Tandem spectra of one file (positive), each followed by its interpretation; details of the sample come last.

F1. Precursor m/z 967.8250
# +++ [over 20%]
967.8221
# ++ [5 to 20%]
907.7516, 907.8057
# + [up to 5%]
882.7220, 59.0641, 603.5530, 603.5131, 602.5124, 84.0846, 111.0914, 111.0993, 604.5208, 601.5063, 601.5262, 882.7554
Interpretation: Mass differences fit C2H4O2 to 907.8057. Small ions: 111.0914 C6H11N2+. RT 10.4 min.

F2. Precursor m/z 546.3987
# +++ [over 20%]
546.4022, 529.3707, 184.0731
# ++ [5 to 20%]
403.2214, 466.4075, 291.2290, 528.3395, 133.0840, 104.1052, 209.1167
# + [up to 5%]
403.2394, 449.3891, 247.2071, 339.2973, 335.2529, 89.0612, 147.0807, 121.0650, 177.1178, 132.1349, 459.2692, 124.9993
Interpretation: Mass differences fit NH3 to 529.3707. RT 1.6 min.

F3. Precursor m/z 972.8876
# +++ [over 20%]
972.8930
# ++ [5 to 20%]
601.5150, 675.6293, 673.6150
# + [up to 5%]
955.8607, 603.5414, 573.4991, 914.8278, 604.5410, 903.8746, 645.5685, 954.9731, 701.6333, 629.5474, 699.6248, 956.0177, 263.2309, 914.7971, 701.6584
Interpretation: The ion is C62H118NO6+. Class: Glycerolipids. Confidence 1.00. RT 11.3 min.
Assigned peaks: 972.8930 C62H118NO6+ (precursor); 903.8746 C59H115O5+ (C3H3NO lost); 699.6248 C46H83O4+; 675.6293 C44H83O4+; 673.6150 C44H81O4+; 629.5474 C41H73O4+

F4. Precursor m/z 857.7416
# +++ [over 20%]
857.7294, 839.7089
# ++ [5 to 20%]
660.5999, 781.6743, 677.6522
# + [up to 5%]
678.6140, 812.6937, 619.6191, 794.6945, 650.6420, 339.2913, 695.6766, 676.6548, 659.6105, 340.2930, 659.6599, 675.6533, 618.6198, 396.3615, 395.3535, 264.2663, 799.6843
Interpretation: Tentative composition C54H98NO6+. The selected precursor is its M+1 isotope peak. Confidence 0.58. RT 8.2 min.

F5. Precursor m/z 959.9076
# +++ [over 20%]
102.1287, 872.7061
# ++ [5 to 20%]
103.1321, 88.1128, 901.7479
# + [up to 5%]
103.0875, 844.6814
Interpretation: Small ions: 102.1287 C6H16N+, 88.1128 C5H14N+. RT 10.5 min.

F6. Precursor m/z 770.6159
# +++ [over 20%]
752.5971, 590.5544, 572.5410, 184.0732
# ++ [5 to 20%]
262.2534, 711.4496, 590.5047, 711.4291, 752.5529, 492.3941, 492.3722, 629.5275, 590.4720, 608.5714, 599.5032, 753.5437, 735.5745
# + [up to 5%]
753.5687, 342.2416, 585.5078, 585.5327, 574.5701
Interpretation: Tentative composition C44H84NO9+. Confidence 0.76. RT 5.6 min.
Assigned peaks: 735.5745 C44H79O8+ (H2O + NH3 lost); 590.5544 C38H72NO3+; 590.5047 C41H66O2+•; 572.5410 C38H70NO2+; 262.2534 C18H32N+; 184.0732 C9H12O4+•

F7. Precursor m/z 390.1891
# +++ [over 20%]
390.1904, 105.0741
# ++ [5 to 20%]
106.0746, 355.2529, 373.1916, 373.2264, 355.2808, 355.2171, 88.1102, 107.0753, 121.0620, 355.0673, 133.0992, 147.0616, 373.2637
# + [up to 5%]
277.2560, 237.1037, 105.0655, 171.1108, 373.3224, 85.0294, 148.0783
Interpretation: Small ions: 105.0655 C3H9N2O2+, 85.0294 C4H5O2+. RT 0.6 min.

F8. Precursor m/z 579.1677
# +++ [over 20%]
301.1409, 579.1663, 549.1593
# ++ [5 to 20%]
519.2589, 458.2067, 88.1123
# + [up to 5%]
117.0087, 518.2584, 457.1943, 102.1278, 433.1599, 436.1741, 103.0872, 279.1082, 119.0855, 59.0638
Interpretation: Mass differences fit CH2O to 549.1593. Small ions: 88.1123 C5H14N+. RT 1.8 min.

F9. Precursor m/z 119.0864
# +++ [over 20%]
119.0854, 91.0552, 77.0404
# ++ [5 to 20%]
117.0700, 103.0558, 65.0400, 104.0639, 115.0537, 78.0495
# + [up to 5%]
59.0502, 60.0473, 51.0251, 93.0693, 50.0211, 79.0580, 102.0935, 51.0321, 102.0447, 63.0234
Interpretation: Mass differences fit C2H4 to 91.0552, C3H6 to 77.0404. Small ions: 117.0700 C9H9+, 93.0693 C7H9+, 91.0552 C7H7+. Commonly read as 91.0552 (benzyl or tropylium), though other structures fit. RT 0.7 min.

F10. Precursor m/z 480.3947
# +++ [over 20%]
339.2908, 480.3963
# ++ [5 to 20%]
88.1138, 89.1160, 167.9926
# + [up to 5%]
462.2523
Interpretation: Candidate ion formulas, none certain: C31H50N3O+ (score 0.17, explains 47%). RT 11.4 min.

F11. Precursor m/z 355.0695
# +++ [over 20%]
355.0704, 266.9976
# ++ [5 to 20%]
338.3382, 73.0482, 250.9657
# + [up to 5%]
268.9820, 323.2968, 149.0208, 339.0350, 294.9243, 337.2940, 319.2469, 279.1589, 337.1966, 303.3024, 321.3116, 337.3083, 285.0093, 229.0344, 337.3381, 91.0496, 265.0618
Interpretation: Likely siloxane background ion. Confidence 0.95. RT 3.9 min.

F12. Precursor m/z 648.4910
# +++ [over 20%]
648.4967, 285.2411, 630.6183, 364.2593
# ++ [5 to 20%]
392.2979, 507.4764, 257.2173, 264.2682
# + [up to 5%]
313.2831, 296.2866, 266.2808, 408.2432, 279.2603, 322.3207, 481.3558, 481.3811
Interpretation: Tentative composition C35H71NO7P+. A better scan would help confirm this. Confidence 0.60. RT 6.6 min.
Assigned peaks: 648.4967 C35H71NO7P+ (precursor); 507.4764 C33H63O3+; 364.2593 C18H39NO4P+; 285.2411 C17H33O3+; 264.2682 C18H34N+

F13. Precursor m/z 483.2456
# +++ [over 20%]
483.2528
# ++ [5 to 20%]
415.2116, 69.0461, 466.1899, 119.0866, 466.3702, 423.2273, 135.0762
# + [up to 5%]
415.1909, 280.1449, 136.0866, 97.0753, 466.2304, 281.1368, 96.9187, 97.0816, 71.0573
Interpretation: Mass differences fit C2H4O2 to 423.2273. Small ions: 136.0866 C7H10N3+, 119.0866 C9H11+, 97.0753 C5H9N2+. RT 0.8 min.

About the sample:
Run type: pooled QC
Project: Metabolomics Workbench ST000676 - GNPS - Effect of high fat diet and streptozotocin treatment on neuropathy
